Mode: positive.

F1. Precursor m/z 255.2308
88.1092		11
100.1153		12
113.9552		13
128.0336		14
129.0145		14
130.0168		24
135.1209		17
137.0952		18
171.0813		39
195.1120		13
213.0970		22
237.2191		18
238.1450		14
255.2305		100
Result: Best ion formula, uncertain: C16H31O2+. This scan alone may not settle the call. Retention time: 1.1 min.

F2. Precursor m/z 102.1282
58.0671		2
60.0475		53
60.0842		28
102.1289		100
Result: Best ion formula, uncertain: C6H16N+. Retention time: 0.9 min.

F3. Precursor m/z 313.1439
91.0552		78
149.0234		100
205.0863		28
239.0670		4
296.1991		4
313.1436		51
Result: Tentatively Benzyl butyl phthalate, CCCCOC(=O)c1ccccc1C(=O)OCc1ccccc1 or a related isomer (C19H20O4, [M+H]+). This scan alone may not settle the call. Retention time: 1.0 min.
Peak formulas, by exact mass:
313.1436 = precursor
205.0863 = C12H13O3+
149.0234 = C8H5O3+
91.0552 = C7H7+
Chance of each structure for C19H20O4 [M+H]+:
Benzyl butyl phthalate, CCCCOC(=O)c1ccccc1C(=O)OCc1ccccc1 0.62
other 0.38

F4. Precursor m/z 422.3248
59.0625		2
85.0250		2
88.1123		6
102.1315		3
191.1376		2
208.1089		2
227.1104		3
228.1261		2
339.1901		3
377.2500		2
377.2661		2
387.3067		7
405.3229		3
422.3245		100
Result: Losses from the precursor: C2H7N to 377.2661. Small ions: 88.1123 C5H14N+. No formula scored well. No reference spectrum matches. Retention time: 1.1 min.

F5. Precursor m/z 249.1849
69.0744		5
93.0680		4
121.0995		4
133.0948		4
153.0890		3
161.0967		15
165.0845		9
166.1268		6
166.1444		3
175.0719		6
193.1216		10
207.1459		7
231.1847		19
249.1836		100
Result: Best ion formula, uncertain: C16H25O2+. The call may need more than this one scan. Retention time: 1.0 min.

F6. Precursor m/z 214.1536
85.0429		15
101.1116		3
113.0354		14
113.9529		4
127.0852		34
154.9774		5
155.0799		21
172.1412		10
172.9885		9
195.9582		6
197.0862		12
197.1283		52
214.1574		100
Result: Losses from the precursor: NH3 to 197.1283, C3H9N to 155.0799. No formula scored well. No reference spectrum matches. Retention time: 1.0 min.

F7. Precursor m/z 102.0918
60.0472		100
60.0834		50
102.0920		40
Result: Best ion formula, uncertain: C5H12NO+. Retention time: 1.1 min.

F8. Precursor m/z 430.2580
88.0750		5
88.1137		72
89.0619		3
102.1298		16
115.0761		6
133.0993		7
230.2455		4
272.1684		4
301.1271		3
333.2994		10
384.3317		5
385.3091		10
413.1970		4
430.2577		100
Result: Small ions: 115.0761 C6H11O2+, 88.0750 C4H10NO+. No formula scored well. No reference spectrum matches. Retention time: 0.9 min.

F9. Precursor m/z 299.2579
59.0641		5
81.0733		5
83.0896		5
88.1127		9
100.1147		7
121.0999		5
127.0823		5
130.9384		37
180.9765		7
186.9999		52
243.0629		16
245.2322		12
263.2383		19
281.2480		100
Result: Ion C18H35O3+, likely [M+H]+ of C18H34O3; structure open. This scan alone may not settle the call. Retention time: 1.0 min.
Peak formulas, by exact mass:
281.2480 = C18H33O2+ (loss of H2O)
263.2383 = C18H31O+ (loss of 2 H2O)
Chance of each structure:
FA 18:1+1O, CCCCCCCCC1OC1CCCCCCCC(=O)O as [M+H]+ 0.31
10-Oxooctadecanoic acid, CCCCCCCCC(=O)CCCCCCCCC(=O)O as [M+H]+ 0.05
9-Oxooctadecanoic acid, CCCCCCCCCC(=O)CCCCCCCC(=O)O as [M+H]+ 0.03
9,10-Dihydroxystearic acid, CCCCCCCCC(O)C(O)CCCCCCCC(=O)O as [M+H-H2O]+ 0.03
other 0.58

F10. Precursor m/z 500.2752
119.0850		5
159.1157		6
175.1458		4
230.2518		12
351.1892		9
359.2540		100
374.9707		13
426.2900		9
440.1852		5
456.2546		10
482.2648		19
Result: Ion formula C25H43NO7P+; adduct and structure open. This scan alone may not settle the call. Retention time: 1.0 min.

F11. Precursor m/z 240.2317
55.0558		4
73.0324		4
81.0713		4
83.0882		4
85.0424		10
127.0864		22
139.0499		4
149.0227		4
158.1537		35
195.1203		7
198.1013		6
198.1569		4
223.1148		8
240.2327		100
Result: Best ion formula, uncertain: C15H30NO+. This ion alone may not settle the call. Retention time: 1.1 min.

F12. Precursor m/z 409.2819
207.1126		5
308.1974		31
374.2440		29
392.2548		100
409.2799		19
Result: Best ion formula, uncertain: C21H37N4O4+. Retention time: 0.8 min.
Peak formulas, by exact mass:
409.2799 = precursor
392.2548 = C21H34N3O4+ (loss of NH3)
374.2440 = C21H32N3O3+ (loss of H2O + NH3)
308.1974 = C16H26N3O3+
207.1126 = C11H15N2O2+
Chance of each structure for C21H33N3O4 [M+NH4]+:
CC(C)(C)C(=O)Nc1cc(NC(=O)C(C)(C)C)c(O)c(NC(=O)C(C)(C)C)c1 (in silico) 0.17
other 0.83

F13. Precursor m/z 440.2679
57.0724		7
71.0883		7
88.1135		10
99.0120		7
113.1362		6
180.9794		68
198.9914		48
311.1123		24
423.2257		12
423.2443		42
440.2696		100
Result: Best ion formula, uncertain: C20H42NO7S+. This scan alone may not settle the call. Retention time: 0.8 min.
Peak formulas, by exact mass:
440.2696 = precursor
198.9914 = C4H7O7S+
180.9794 = C4H5O6S+
Chance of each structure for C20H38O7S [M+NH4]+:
Docusate, CCCCC(CC)COC(=O)CC(C(=O)OCC(CC)CCCC)S(=O)(=O)O 0.24
1,4-dioctoxy-1,4-dioxobutane-2-sulfonic acid, CCCCCCCCOC(=O)CC(C(=O)OCCCCCCCC)S(=O)(=O)O 0.05
1,4-bis(2-methylheptoxy)-1,4-dioxobutane-2-sulfonic acid, CCCCCC(C)COC(=O)CC(C(=O)OCC(C)CCCCC)S(=O)(=O)O 0.04
CCCCCC(CC)OC(=O)CC(C(=O)OCC(CC)CCCC)S(=O)(=O)O 0.03
other 0.64

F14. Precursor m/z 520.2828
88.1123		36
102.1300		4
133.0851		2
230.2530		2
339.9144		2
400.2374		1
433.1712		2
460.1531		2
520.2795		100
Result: Small ions: 88.1123 C5H14N+. Formula candidates: C35H38NO3+ (44% of fragment height). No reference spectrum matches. Retention time: 0.9 min.

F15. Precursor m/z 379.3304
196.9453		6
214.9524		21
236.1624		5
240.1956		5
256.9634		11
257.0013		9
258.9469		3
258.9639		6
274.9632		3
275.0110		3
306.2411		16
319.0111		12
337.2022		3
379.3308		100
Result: No formula scored well. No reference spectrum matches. Retention time: 1.0 min.

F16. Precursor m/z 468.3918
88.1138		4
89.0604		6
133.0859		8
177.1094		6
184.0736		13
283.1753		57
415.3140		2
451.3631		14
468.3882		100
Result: Tentatively Hexaethylene glycol monododecyl ether, CCCCCCCCCCCCOCCOCCOCCOCCOCCOCCO or a related isomer (C24H50O7, [M+NH4]+). Class: Organooxygen compounds. Retention time: 0.9 min.
Peak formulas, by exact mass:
468.3882 = precursor
451.3631 = C24H51O7+ (loss of NH3)
283.1753 = C12H27O7+
Chance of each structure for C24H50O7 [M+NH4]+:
Hexaethylene glycol monododecyl ether, CCCCCCCCCCCCOCCOCCOCCOCCOCCOCCO 0.26
CCCCCCCCCCC(C)OCCOCCOCCOCCOCCOCCO (in silico) 0.04
CCCCCCCC(CCCC)OCCOCCOCCOCCOCCOCCO 0.03
other 0.67

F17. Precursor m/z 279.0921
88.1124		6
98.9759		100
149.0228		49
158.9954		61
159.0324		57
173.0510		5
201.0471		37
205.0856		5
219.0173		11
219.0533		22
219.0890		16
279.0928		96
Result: Ion formula C18H16OP+; adduct and structure open. Some main peaks are unassigned, so the spectrum may be mixed. Retention time: 0.9 min.

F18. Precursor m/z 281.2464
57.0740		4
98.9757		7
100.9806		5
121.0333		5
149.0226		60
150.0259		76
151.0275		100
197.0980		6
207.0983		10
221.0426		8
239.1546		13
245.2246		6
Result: Best ion formula, uncertain: C18H33O2+. This scan alone may not settle the call. Some main peaks are unassigned, so the spectrum may be mixed. Retention time: 1.0 min.

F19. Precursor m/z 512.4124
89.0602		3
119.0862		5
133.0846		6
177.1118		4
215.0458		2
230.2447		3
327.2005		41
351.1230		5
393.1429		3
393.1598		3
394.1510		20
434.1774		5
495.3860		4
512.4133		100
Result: Small ions: 119.0862 C9H11+, 89.0602 C4H9O2+. No formula scored well. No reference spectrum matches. Retention time: 0.9 min.

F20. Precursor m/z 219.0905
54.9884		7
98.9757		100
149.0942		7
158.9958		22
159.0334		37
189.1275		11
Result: Likely metal adduct ion. Retention time: 1.1 min.

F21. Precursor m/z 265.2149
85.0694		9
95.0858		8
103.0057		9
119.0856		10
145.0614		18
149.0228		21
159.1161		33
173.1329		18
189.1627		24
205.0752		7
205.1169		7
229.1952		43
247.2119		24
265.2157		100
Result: Best ion formula, uncertain: C17H29O2+. This scan alone may not settle the call. Retention time: 1.0 min.

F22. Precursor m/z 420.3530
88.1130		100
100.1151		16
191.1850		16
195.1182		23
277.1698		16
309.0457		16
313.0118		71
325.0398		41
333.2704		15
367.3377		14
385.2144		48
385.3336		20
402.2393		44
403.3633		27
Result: Small ions: 88.1130 C5H14N+. No formula scored well. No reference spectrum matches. Retention time: 0.8 min.

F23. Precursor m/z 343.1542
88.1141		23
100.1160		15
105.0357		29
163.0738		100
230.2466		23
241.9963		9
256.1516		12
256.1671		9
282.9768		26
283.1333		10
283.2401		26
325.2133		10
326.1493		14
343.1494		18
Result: Best ion formula, uncertain: C20H23O5+. Retention time: 0.9 min.

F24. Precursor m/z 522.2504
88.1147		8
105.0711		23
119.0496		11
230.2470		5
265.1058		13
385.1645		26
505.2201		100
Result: Formula candidates: C28H36ClF3N3O+ (74% of fragment height); C27H36F3N3O2P+ (74% of fragment height). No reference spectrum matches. Retention time: 0.9 min.

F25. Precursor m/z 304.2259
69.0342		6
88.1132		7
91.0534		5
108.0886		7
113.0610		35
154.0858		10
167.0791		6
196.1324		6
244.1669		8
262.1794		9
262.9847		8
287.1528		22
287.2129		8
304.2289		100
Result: Best ion formula, uncertain: C19H30NO2+. Retention time: 1.0 min.

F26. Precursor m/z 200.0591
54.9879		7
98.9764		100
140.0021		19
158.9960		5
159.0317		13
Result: Likely calcium adduct ion: CaC7H14NO3+. Retention time: 0.9 min.

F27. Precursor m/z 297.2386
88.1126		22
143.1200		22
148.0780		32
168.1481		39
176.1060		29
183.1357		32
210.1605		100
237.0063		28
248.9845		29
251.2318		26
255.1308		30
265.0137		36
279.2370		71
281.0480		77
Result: Small ions: 88.1126 C5H14N+. No formula scored well. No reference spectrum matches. Retention time: 0.9 min.

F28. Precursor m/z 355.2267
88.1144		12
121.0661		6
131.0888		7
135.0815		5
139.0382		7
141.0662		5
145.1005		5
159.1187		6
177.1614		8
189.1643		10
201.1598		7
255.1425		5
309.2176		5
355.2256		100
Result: Best ion formula, uncertain: C23H31O3+. Retention time: 1.0 min.

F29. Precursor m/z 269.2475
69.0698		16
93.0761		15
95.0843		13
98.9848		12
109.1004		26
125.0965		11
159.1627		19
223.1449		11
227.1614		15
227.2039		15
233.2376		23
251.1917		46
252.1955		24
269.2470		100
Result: Best ion formula, uncertain: C17H33O2+. Retention time: 1.0 min.

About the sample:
Organism or sample type: Mus musculus
Study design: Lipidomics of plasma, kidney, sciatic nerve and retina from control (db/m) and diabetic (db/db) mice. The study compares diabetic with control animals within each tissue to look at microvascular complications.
Health: control
Genotype: db/m
Material: retina
Enos background: +/+
Dataset: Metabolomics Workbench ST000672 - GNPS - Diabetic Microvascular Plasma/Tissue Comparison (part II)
Tags: Metabolomics Workbench, ST000672, MS analysis
